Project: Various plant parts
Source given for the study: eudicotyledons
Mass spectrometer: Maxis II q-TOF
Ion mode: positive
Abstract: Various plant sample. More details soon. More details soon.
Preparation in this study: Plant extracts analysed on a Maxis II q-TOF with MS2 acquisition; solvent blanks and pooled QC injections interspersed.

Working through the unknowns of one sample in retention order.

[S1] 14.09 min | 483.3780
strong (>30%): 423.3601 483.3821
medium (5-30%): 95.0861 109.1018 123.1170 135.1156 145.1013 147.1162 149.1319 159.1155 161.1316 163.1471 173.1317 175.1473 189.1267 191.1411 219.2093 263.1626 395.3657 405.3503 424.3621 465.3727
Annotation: C32H51O3+; most likely C32H50O3 as [M+H]+. No structure assigned. A better scan would help confirm this.
Annotated peaks: 483.3821 = precursor; 465.3727 = C32H49O2+ loss of H2O; 423.3601 = C30H47O+ loss of C2H4O2; 405.3503 = C30H45+ loss of C2H6O3; 395.3657 = C29H47+ loss of C3H4O3; 263.1626 = C16H23O3+; 219.2093 = C16H27+; 191.1411 = C13H19O+; 189.1267 = C13H17O+; 173.1317 = C13H17+; 159.1155 = C12H15+; 147.1162 = C11H15+; 145.1013 = C11H13+; 109.1018 = C8H13+; 95.0861 = C7H11+

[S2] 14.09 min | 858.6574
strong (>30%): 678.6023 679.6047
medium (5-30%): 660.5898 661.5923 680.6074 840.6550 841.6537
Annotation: Probably HexCer 42:2;O5, C48H91NO11, as [M+H]+.
Annotated peaks: 840.6550 = C48H90NO10+ loss of H2O; 679.6047 = C46H79O3+ loss of C2H13NO8; 678.6023 = C42H80NO5+ loss of C6H12O6; 660.5898 = C42H78NO4+ loss of C6H14O7

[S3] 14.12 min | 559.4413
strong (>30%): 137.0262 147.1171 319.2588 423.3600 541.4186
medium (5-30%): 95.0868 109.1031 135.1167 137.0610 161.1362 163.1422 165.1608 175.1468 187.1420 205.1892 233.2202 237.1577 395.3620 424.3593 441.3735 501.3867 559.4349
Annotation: Tentative composition C34H59N2O4+. This ion alone may not settle the call.
Annotated peaks: 441.3735 = C30H49O2+ loss of C4H10N2O2; 424.3593 = C29H46NO+ loss of C5H13NO3; 237.1577 = C13H21N2O2+; 233.2202 = C12H29N2O2+; 205.1892 = C10H25N2O2+; 187.1420 = C9H19N2O2+; 147.1171 = C11H15+; 137.0610 = C8H9O2+; 95.0868 = C7H11+

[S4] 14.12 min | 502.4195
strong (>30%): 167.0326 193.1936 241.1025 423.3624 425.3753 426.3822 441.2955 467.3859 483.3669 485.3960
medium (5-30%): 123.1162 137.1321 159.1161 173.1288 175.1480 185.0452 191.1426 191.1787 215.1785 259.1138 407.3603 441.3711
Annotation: Tentative composition C32H56NO3+. A better scan would help confirm this.
Annotated peaks: 485.3960 = C32H53O3+ loss of NH3; 467.3859 = C32H51O2+ loss of H2O + NH3; 441.3711 = C30H49O2+ loss of C2H7NO; 425.3753 = C30H49O+ loss of C2H7NO2; 423.3624 = C30H47O+ loss of C2H9NO2; 215.1785 = C16H23+; 193.1936 = C14H25+; 191.1426 = C13H19O+; 159.1161 = C12H15+; 137.1321 = C10H17+

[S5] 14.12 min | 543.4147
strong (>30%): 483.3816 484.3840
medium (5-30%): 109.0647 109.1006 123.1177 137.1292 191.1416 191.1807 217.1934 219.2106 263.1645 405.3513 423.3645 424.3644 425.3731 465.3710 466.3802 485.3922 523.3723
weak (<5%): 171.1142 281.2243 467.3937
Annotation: Neutral losses: C6H6 to 465.3710. Formula: undetermined. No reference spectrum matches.

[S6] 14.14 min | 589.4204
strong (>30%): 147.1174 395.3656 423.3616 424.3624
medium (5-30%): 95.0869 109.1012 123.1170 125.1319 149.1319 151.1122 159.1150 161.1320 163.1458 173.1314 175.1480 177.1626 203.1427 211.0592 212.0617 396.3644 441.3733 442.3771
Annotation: Fragments with one fitting formula: 125.1319 C9H17+, 95.0869 C7H11+. Formula candidates: C34H57N2O6+ (95% of fragment height). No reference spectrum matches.

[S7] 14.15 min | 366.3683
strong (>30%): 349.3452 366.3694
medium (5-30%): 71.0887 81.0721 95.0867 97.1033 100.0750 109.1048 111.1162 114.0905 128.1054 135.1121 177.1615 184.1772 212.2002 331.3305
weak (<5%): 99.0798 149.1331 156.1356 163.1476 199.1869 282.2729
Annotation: A weak lead: FA 24:1 amide, C24H47NO, [M+H]+. A better scan would help confirm this.
Annotated peaks: 366.3694 = precursor; 349.3452 = C24H45O+ loss of NH3; 212.2002 = C13H26NO+ loss of C11H22; 177.1615 = C13H21+ loss of C11H27NO; 128.1054 = C7H14NO+; 114.0905 = C6H12NO+; 111.1162 = C8H15+; 100.0750 = C5H10NO+; 99.0798 = C6H11O+; 95.0867 = C7H11+

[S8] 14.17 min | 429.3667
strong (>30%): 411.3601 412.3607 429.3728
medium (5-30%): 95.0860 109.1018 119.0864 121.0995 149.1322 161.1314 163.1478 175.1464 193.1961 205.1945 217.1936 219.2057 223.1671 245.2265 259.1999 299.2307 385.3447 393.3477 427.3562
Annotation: Formula candidates: C24H49N2O4+ (96% of fragment height). If right, neutral C24H48N2O4, [M+H]+. If C24H49N2O4+: main product ions: 411.3601 C24H47N2O3+, 393.3477 C24H45N2O2+, 385.3447 C22H45N2O3+, 299.2307 C16H31N2O3+, 259.1999 C13H27N2O3+, 219.2057 C11H27N2O2+, 217.1936 C16H25+, 205.1945 C15H25+, 193.1961 C14H25+, 119.0864 C9H11+, 109.1018 C8H13+, 95.0860 C7H11+. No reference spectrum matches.

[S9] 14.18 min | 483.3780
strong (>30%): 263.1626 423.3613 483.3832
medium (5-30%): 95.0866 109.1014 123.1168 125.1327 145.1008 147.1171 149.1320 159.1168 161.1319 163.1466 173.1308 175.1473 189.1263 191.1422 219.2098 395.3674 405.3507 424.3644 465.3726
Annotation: Tentative composition C32H51O3+. A better scan would help confirm this.
Annotated peaks: 483.3832 = precursor; 465.3726 = C32H49O2+ loss of H2O; 423.3613 = C30H47O+ loss of C2H4O2; 405.3507 = C30H45+ loss of C2H6O3; 395.3674 = C29H47+ loss of C3H4O3; 263.1626 = C16H23O3+; 219.2098 = C16H27+; 191.1422 = C13H19O+; 189.1263 = C13H17O+; 173.1308 = C13H17+; 159.1168 = C12H15+; 147.1171 = C11H15+; 145.1008 = C11H13+; 125.1327 = C9H17+; 109.1014 = C8H13+; 95.0866 = C7H11+

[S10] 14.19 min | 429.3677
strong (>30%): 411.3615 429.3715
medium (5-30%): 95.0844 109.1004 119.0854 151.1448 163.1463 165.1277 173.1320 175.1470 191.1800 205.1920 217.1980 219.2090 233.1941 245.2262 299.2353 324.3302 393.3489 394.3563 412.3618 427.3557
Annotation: C29H49O2+; most likely C29H48O2 as [M+H]+. No structure assigned. A better scan would help confirm this.
Candidates for C29H48O2 [M+H]+, with the chance of each: CCC(CCC(C)C1CCC2C3C(=O)C=C4CC(O)CCC4(C)C3CCC12C)C(C)C: 0.10; CCC(CCC(C)C1CCC2C3C(C=O)=C4CC(O)CCC4(C)C3CCC12C)C(C)C: 0.06; Stigmastane-3,6-dione, CCC(CCC(C)C1CCC2C3CC(=O)C4CC(=O)CCC4(C)C3CCC12C)C(C)C: 0.03; other: 0.81
Annotated peaks: 429.3715 = precursor; 411.3615 = C29H47O+ loss of H2O; 393.3489 = C29H45+ loss of 2 H2O; 299.2353 = C21H31O+ loss of C8H18O; 245.2262 = C18H29+ loss of C11H20O2; 219.2090 = C16H27+; 173.1320 = C13H17+; 165.1277 = C11H17O+; 119.0854 = C9H11+; 109.1004 = C8H13+; 95.0844 = C7H11+

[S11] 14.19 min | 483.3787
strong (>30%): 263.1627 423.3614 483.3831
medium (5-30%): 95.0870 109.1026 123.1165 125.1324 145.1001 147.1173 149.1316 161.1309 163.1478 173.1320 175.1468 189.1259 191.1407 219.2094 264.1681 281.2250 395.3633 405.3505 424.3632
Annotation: Tentative composition C32H51O3+. A better scan would help confirm this.
Annotated peaks: 483.3831 = precursor; 423.3614 = C30H47O+ loss of C2H4O2; 405.3505 = C30H45+ loss of C2H6O3; 395.3633 = C29H47+ loss of C3H4O3; 281.2250 = C21H29+; 263.1627 = C16H23O3+; 219.2094 = C16H27+; 191.1407 = C13H19O+; 189.1259 = C13H17O+; 173.1320 = C13H17+; 147.1173 = C11H15+; 145.1001 = C11H13+; 125.1324 = C9H17+; 109.1026 = C8H13+; 95.0870 = C7H11+

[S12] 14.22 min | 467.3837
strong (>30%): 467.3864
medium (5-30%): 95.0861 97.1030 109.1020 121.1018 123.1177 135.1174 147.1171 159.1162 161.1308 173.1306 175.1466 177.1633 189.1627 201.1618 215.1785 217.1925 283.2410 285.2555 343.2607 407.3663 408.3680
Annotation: C32H51O2+; most likely C32H52O3 as [M+H-H2O]+. No structure assigned. A better scan would help confirm this.
Annotated peaks: 467.3864 = precursor; 407.3663 = C30H47+ loss of C2H4O2; 343.2607 = C23H35O2+ loss of C9H16; 285.2555 = C21H33+ loss of C11H18O2; 283.2410 = C21H31+ loss of C11H20O2; 217.1925 = C16H25+; 215.1785 = C16H23+; 201.1618 = C15H21+; 189.1627 = C14H21+; 177.1633 = C13H21+; 173.1306 = C13H17+; 159.1162 = C12H15+; 147.1171 = C11H15+; 109.1020 = C8H13+; 95.0861 = C7H11+

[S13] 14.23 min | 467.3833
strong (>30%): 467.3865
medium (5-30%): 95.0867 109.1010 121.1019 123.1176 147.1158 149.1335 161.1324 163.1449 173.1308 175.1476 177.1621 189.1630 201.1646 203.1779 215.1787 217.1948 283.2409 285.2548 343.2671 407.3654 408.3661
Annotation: Tentative composition C32H51O2+. A better scan would help confirm this.
Annotated peaks: 467.3865 = precursor; 407.3654 = C30H47+ loss of C2H4O2; 285.2548 = C21H33+ loss of C11H18O2; 283.2409 = C21H31+ loss of C11H20O2; 217.1948 = C16H25+; 215.1787 = C16H23+; 203.1779 = C15H23+; 201.1646 = C15H21+; 189.1630 = C14H21+; 177.1621 = C13H21+; 173.1308 = C13H17+; 147.1158 = C11H15+; 109.1010 = C8H13+; 95.0867 = C7H11+

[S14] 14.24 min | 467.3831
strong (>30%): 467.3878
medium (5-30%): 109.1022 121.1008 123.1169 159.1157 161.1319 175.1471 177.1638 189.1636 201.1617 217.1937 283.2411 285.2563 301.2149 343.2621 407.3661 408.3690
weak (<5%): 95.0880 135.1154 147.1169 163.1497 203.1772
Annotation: Tentative composition C32H51O2+. A better scan would help confirm this.
Annotated peaks: 467.3878 = precursor; 407.3661 = C30H47+ loss of C2H4O2; 343.2621 = C23H35O2+ loss of C9H16; 301.2149 = C20H29O2+ loss of C12H22; 285.2563 = C21H33+ loss of C11H18O2; 283.2411 = C21H31+ loss of C11H20O2; 217.1937 = C16H25+; 203.1772 = C15H23+; 201.1617 = C15H21+; 189.1636 = C14H21+; 177.1638 = C13H21+; 159.1157 = C12H15+; 147.1169 = C11H15+; 109.1022 = C8H13+

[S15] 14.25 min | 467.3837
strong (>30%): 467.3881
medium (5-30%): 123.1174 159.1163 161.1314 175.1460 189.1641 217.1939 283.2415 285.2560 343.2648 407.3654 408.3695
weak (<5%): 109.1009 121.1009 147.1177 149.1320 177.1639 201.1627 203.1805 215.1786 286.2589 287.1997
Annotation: Tentative composition C32H51O2+. A better scan would help confirm this.
Annotated peaks: 467.3881 = precursor; 407.3654 = C30H47+ loss of C2H4O2; 343.2648 = C23H35O2+ loss of C9H16; 287.1997 = C19H27O2+ loss of C13H24; 285.2560 = C21H33+ loss of C11H18O2; 283.2415 = C21H31+ loss of C11H20O2; 217.1939 = C16H25+; 215.1786 = C16H23+; 203.1805 = C15H23+; 201.1627 = C15H21+; 189.1641 = C14H21+; 177.1639 = C13H21+; 159.1163 = C12H15+; 147.1177 = C11H15+; 109.1009 = C8H13+

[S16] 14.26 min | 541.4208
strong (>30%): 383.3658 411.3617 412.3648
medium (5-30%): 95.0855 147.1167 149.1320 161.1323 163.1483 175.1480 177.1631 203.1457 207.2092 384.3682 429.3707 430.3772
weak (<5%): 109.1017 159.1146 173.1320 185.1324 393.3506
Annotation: Tentative composition C30H57N2O6+. This ion alone may not settle the call.
Annotated peaks: 207.2092 = C15H27+; 185.1324 = C14H17+; 177.1631 = C13H21+; 173.1320 = C13H17+; 159.1146 = C12H15+; 147.1167 = C11H15+; 109.1017 = C8H13+; 95.0855 = C7H11+

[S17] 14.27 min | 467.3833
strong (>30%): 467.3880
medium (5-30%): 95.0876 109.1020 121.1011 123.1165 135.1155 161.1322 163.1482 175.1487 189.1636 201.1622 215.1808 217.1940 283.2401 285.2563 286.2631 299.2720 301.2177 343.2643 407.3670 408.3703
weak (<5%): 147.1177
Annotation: Tentative composition C32H51O2+. A better scan would help confirm this.
Annotated peaks: 467.3880 = precursor; 407.3670 = C30H47+ loss of C2H4O2; 343.2643 = C23H35O2+ loss of C9H16; 301.2177 = C20H29O2+ loss of C12H22; 299.2720 = C22H35+ loss of C10H16O2; 285.2563 = C21H33+ loss of C11H18O2; 283.2401 = C21H31+ loss of C11H20O2; 217.1940 = C16H25+; 215.1808 = C16H23+; 201.1622 = C15H21+; 189.1636 = C14H21+; 147.1177 = C11H15+; 109.1020 = C8H13+

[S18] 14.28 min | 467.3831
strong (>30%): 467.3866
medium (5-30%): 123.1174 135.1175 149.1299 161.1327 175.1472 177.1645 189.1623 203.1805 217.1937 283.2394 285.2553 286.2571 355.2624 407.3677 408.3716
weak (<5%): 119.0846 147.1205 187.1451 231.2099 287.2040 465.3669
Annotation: Tentative composition C32H51O2+. A better scan would help confirm this.
Annotated peaks: 467.3866 = precursor; 407.3677 = C30H47+ loss of C2H4O2; 355.2624 = C24H35O2+ loss of C8H16; 285.2553 = C21H33+ loss of C11H18O2; 283.2394 = C21H31+ loss of C11H20O2; 231.2099 = C17H27+; 217.1937 = C16H25+; 203.1805 = C15H23+; 189.1623 = C14H21+; 177.1645 = C13H21+; 119.0846 = C9H11+

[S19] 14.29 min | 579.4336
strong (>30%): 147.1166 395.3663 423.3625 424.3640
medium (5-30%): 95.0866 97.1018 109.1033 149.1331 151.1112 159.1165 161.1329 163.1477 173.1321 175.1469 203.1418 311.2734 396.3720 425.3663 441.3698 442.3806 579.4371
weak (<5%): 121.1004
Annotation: Fragments with one fitting formula: 97.1018 C7H13+, 95.0866 C7H11+. Formula: undetermined. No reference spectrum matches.

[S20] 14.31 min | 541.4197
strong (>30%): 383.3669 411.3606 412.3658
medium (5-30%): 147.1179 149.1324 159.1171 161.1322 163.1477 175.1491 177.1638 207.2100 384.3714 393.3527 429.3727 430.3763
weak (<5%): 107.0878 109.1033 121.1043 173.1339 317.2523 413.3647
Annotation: Formula candidates: C35H57O4+ (92% of fragment height). If C35H57O4+: peaks explained: 429.3727 C29H49O2+, 411.3606 C29H47O+, 393.3527 C29H45+, 383.3669 C28H47+, 207.2100 C15H27+, 177.1638 C13H21+, 173.1339 C13H17+, 159.1171 C12H15+, 147.1179 C11H15+. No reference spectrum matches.

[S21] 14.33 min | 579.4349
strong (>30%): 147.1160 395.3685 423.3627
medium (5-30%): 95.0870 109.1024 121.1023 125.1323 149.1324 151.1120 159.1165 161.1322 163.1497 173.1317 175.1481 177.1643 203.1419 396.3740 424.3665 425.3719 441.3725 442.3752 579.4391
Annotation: Fragments with one fitting formula: 125.1323 C9H17+, 109.1024 C8H13+, 95.0870 C7H11+. Formula candidates: C31H64O7P+ (100% of fragment height). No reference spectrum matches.

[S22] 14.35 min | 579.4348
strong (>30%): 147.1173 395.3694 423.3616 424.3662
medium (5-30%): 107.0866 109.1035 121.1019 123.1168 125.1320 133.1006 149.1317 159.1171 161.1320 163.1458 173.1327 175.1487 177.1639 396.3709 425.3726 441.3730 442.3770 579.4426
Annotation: Fragments with one fitting formula: 125.1320 C9H17+, 107.0866 C8H11+. Formula candidates: C33H59N2O6+ (92% of fragment height). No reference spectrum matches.
